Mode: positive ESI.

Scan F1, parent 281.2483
105.0712 100 C8H9+ loss of C10H24O2
95.0857 91 C7H11+ loss of C11H22O2
119.0855 88 C9H11+ loss of C9H22O2
133.1028 86 C10H13+ loss of C8H20O2
109.1013 84 C8H13+ loss of C10H20O2
147.1177 78 C11H15+ loss of C7H18O2
107.0868 72 C8H11+ loss of C10H22O2
121.1018 58 C9H13+ loss of C9H20O2
161.1331 49
245.2277 34 C18H29+ loss of 2 H2O
93.0707 33 C7H9+ loss of C11H24O2
149.1317 33
91.0544 28 C7H7+ loss of C11H26O2
135.1176 27 C10H15+ loss of C8H18O2
137.0946 25
123.1180 25 C9H15+ loss of C9H18O2
97.0652 24 C6H9O+ loss of C12H24O
96.0906 22
175.1455 19
123.0816 18 C8H11O+ loss of C10H22O
117.0695 17 C9H9+ loss of C9H24O2
165.1308 15
163.1490 14 C12H19+ loss of C6H14O2
97.1002 13
137.1358 13
81.0690 12
165.1626 12
219.2103 11 C16H27+ loss of C2H6O2
ID: Ion C18H33O2+, likely [M+H]+ of C18H32O2; structure open. RT = 10.8 min

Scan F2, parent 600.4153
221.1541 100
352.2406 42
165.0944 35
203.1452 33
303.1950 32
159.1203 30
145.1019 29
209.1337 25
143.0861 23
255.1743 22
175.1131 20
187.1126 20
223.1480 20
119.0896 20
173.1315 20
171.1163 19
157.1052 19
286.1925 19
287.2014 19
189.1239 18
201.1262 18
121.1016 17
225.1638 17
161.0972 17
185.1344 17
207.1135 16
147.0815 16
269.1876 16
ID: Fragments with one fitting formula: 145.1019 C11H13+, 143.0861 C11H11+, 121.1016 C9H13+. RT = 10.6 min

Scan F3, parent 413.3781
149.0964 100 C10H13O+
189.1280 70 C13H17O+
175.1115 15 C12H15O+
190.1326 13
150.0992 10
174.1043 9
121.1051 8
188.1190 7
147.1171 4 C11H15+
255.0629 4
159.0848 4
163.1090 4
245.0379 3
335.1637 3
105.0697 3
ID: Tentatively alpha-Tocopherol, Cc1c(C)c2c(c(C)c1O)CCC(C)(CCCC(C)CCCC(C)CCCC(C)C)O2 or a related isomer (C29H50O2, [M+H-H2O]+). Class: Prenol lipids. RT = 10.6 min.
Structure candidates, most likely first: alpha-Tocopherol, Cc1c(C)c2c(c(C)c1O)CCC(C)(CCCC(C)CCCC(C)CCCC(C)C)O2 as [M+H-H2O]+: 60% | 2,5,7,8-tetramethyl-2-(4,8,12-trimethyltridecyl)chromene, Cc1cc(C)c2c(c1C)OC(C)(CCCC(C)CCCC(C)CCCC(C)C)C=C2 as [M+H]+ (in silico): 4% | 2-hexadecyl-2,5,7,8-tetramethyl-3,4-dihydrochromen-6-ol, CCCCCCCCCCCCCCCCC1(C)CCc2c(C)c(O)c(C)c(C)c2O1 as [M+H-H2O]+: 3% | Cc1cc(C)c2c(c1C)OC(C)(CCCC(C)CCCC(C)CCCC(C)C)C(O)C2 as [M+H-H2O]+: 3% | Cc1c(C)c2c(c(C)c1O)CC(C)(CCCC(C)CCCC(C)CCCC(C)C)OC2 as [M+H-H2O]+: 3% | not listed: 27%

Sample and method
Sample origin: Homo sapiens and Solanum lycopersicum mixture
Instrument: maXis
Preparation in this study: Extraction in 70/30 MeOH/water, Oasis HLB SPE, resuspension with amitriptyline internal standard. UHPLC on Kinetex C18 or C18 polar columns, Maxis II qTOF, positive mode, triplicate injections.
Sample metadata: material: mixture of human serum (NIST SRM 1950), human fecal extracts and tomato seedling extract; extract: 70/30 methanol/water, SPE Oasis HLB; serum percent: 75
Project: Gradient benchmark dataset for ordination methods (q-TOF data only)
